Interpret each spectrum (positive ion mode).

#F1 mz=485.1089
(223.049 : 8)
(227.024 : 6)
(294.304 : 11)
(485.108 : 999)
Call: Tentative composition C22H22NaO11+. A better scan would help confirm this. Retention time: 6.4 min.

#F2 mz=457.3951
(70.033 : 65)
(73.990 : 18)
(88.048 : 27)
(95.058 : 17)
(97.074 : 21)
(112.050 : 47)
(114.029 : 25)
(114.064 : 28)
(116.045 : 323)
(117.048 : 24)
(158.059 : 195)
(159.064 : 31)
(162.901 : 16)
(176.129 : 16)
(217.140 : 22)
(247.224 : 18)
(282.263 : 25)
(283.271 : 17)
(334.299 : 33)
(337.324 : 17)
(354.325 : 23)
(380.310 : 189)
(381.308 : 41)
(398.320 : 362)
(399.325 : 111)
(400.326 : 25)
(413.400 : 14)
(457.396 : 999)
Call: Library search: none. No formula scored well. Precursor loses C3H9N to 398.320. By mass alone: 112.050 C4H6N3O+. Retention time: 5.0 min.

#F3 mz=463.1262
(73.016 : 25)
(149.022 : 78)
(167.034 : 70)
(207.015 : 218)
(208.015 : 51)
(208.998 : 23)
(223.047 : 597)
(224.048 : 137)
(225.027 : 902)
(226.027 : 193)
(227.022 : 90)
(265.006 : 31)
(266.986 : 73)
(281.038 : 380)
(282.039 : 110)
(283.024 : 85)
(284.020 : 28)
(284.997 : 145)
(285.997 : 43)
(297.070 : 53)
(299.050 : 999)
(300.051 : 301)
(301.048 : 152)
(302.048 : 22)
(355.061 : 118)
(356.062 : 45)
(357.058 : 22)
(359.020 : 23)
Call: Tentative composition C22H23O11+. Another ion of the same compound would help confirm this. Some main peaks are unassigned, so the spectrum may be mixed. Retention time: 6.4 min.

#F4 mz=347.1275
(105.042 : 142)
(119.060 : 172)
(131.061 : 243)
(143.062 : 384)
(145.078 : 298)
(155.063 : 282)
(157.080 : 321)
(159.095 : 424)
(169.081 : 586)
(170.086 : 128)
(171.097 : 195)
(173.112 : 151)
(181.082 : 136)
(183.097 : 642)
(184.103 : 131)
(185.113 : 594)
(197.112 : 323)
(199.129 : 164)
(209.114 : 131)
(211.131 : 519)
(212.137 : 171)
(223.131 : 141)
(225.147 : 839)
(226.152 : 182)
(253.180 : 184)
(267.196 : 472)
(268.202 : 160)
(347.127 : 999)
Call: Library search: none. No formula scored well. Retention time: 5.6 min.

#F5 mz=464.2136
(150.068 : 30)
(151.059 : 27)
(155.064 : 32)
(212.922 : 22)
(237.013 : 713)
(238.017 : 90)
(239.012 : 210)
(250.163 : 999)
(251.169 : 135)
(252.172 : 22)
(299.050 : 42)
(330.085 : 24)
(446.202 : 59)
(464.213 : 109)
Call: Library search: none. Candidate ion formulas, none certain: C25H35KN3OS+ (score 0.58, explains 97%). Top candidate: [M+K]+ of C25H35N3OS. Assuming C25H35KN3OS+: fragment formulas: 446.202 C25H33KN3S+, 250.163 C15H24NS+. Retention time: 5.2 min.

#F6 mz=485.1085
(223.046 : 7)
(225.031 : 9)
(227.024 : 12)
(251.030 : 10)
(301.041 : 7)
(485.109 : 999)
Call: Tentative composition C22H22NaO11+. A better scan would help confirm this. Retention time: 6.4 min.
Assigned peaks: m/z 223.046 C7H11O8+; m/z 251.030 C13H8NaO4+; m/z 485.109 C22H22NaO11+ (precursor)

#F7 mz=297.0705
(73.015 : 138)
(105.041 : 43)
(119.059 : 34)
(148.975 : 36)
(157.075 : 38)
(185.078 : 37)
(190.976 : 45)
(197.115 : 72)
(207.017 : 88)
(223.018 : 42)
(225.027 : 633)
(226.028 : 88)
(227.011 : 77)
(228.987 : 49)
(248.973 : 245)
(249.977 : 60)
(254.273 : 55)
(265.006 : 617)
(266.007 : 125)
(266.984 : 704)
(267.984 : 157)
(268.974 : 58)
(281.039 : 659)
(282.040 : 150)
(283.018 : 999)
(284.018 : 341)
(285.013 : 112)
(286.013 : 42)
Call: Reads as metal adduct ion. Retention time: 6.4 min.

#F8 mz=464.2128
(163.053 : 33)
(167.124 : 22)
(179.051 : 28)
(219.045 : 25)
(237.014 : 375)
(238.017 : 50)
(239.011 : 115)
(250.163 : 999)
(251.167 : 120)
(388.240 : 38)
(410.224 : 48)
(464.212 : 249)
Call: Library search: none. No formula scored well. Retention time: 5.2 min.

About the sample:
Source given for the study: Rivulariaceae
Mass spectrometer: maXis
Preparation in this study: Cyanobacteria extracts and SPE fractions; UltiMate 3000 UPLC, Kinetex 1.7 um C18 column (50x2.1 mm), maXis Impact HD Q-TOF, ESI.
Study design: Extracts and solid-phase extraction (SPE) fractions of cyanobacteria (Rivulariaceae) were analysed by LC-MS/MS for molecular networking. The runs include crude extracts, SPE fractions, methanol blanks and QC samples; no treatment comparison is designed.
Method: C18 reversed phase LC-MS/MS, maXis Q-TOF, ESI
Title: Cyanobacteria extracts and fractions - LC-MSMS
